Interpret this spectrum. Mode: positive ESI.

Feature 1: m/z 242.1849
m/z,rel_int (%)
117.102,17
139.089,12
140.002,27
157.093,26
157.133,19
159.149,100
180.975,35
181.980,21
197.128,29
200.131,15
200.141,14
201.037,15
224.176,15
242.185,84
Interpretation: Neutral losses: C2H7N to 197.128. Small ions: 117.102 C5H13N2O+. Retention 0.1 min.

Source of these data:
Species: Homo sapiens
Material: plasma
Clinical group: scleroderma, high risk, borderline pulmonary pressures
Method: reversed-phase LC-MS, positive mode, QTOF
Treatment: peak exercise
Study: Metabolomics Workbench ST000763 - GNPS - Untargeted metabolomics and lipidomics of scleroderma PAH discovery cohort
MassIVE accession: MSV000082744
